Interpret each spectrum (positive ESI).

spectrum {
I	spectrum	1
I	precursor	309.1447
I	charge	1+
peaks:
124.0759 = 12 C7H10NO+
138.0916 = 20 C8H12NO+
145.1015 = 12
152.0706 = 12 C8H10NO2+
157.1016 = 14 C12H13+
161.0963 = 12 C11H13O+
175.0751 = 11 C11H11O2+
189.0908 = 14 C12H13O2+
203.1065 = 14 C13H15O2+
217.1199 = 14
245.1273 = 23
246.1127 = 14 C14H16NO3+ loss of CH5NO2
263.1386 = 39 C14H19N2O3+ loss of CH2O2
264.1239 = 13 C14H18NO4+ loss of CH3NO
267.1346 = 21 C13H19N2O4+ loss of C2H2O
273.1198 = 20
274.1072 = 11 C15H16NO4+ loss of H2O + NH3
291.0935 = 13
291.1331 = 60
291.1695 = 14
292.1180 = 18 C15H18NO5+ loss of NH3
309.1432 = 100 precursor
}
The ion is C15H21N2O5+. RT = 3.6 min

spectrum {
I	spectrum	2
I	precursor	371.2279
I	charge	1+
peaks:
87.0442 = 4
89.0599 = 100 C4H9O2+
109.0650 = 4 C7H9O+
133.0861 = 49
173.0960 = 5 C12H13O+
177.1127 = 12 C8H17O4+
189.0914 = 4 C12H13O2+
199.1123 = 4
201.0916 = 5 C13H13O2+
203.1068 = 4 C13H15O2+
215.1070 = 5
229.0865 = 4
243.1013 = 6
247.0960 = 4
261.1120 = 7
271.0968 = 4
289.1077 = 9
307.1187 = 9
317.1024 = 4
317.1390 = 4
335.1137 = 7
353.1230 = 7
}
Tentatively Octaethylene glycol, OCCOCCOCCOCCOCCOCCOCCOCCO (C16H34O9, [M+H]+). RT = 3.7 min.
Possible structures for C16H34O9 [M+H]+ (probability): Octaethylene glycol, OCCOCCOCCOCCOCCOCCOCCOCCO 0.63; none of these 0.37

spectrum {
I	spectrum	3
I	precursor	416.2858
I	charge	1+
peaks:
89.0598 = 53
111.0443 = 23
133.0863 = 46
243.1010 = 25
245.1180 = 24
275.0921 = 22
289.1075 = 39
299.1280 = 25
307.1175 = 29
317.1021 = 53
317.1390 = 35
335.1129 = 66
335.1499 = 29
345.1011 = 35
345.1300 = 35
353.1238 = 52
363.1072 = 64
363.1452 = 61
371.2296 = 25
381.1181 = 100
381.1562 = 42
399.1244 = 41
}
Ion formula probably C18H42NO9+. Much of the strong signal is not assigned to this ion. RT = 3.7 min

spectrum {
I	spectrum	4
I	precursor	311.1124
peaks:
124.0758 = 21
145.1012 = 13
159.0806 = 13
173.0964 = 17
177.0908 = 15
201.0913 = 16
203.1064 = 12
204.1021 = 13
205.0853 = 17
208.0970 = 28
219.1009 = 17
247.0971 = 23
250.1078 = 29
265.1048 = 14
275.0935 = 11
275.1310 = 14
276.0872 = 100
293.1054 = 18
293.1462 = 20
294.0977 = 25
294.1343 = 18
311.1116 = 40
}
The ion is C15H19O7+. A better scan would help confirm this. RT = 3.7 min

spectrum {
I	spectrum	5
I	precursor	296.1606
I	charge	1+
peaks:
84.0810 = 1
150.0913 = 1 C9H12NO+
162.1028 = 24 C9H12N3+
232.0970 = 1
232.1337 = 1
234.1109 = 1
236.2012 = 1
250.1068 = 1 C13H16NO4+ loss of CH6N2
278.1025 = 2
278.1420 = 3
278.1761 = 1
296.1602 = 100 precursor
}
Likely formula C14H21N3O4 ([M+H]+, ion C14H22N3O4+). A better scan would help confirm this. RT = 3.6 min.
Possible structures for C14H21N3O4 [M+H]+ (probability): Cc1cc2nc(N)n(CC(O)C(O)C(O)CO)c2cc1C (in silico) 0.17; none of these 0.83

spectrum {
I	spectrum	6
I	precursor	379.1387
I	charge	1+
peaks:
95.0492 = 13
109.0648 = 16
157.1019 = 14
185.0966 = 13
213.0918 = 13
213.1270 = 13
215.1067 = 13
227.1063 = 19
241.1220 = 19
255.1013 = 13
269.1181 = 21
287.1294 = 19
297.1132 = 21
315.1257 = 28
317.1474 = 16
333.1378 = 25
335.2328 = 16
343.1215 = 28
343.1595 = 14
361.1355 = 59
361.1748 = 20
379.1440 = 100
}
Fragments with one fitting formula: 109.0648 C7H9O+, 95.0492 C6H7O+. RT = 3.6 min

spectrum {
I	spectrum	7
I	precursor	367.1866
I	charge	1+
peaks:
147.0916 = 8 C9H11N2+
157.1013 = 2 C12H13+
159.0806 = 2 C11H11O+
173.0956 = 2 C12H13O+
185.0965 = 2 C13H13O+
199.1116 = 2 C14H15O+
201.0909 = 2 C13H13O2+
215.1074 = 2 C14H15O2+
229.0859 = 2
229.1218 = 2 C15H17O2+
233.1294 = 12 C13H17N2O2+
243.1009 = 2 C15H15O3+
257.1182 = 3 C16H17O3+
275.1294 = 2
281.1503 = 3 C14H21N2O4+ loss of C4H6O2
285.1132 = 3 C17H17O4+ loss of CH10N2O2
303.1247 = 4
321.1375 = 3
331.1223 = 4
349.1354 = 7
349.1746 = 2
367.1871 = 100 precursor
}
Ion formula probably C18H27N2O6+. RT = 3.6 min

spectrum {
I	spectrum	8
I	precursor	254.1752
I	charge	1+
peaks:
95.0857 = 2 C7H11+
96.0808 = 2 C6H10N+
105.0701 = 2 C8H9+
107.0855 = 1 C8H11+
114.0915 = 4 C6H12NO+
124.1121 = 2 C8H14N+
140.0706 = 1 C7H10NO2+
150.0912 = 1 C9H12NO+
152.1071 = 2 C9H14NO+
164.1068 = 1 C10H14NO+ loss of C4H10O2
190.0855 = 2
190.1221 = 2 C12H16NO+ loss of C2H8O2
194.1538 = 1 C12H20NO+ loss of C2H4O2
208.0963 = 2
208.1694 = 2 C13H22NO+ loss of CH2O2
218.1184 = 1
218.1542 = 18 C14H20NO+ loss of 2 H2O
236.0920 = 6
236.1285 = 4
236.1647 = 15 C14H22NO2+ loss of H2O
236.1989 = 2
254.1753 = 100 precursor
}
Likely formula C14H23NO3 ([M+H]+, ion C14H24NO3+). RT = 3.7 min

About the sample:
Source given for the study: environmental samples
Mass spectrometer: Q Exactive
Preparation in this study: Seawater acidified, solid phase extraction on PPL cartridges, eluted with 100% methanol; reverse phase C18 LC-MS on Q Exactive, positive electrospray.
Extract: solid phase extraction (PPL), methanol
Material: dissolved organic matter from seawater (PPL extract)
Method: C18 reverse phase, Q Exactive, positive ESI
Data set: Lab ETNP 2017 and 2018
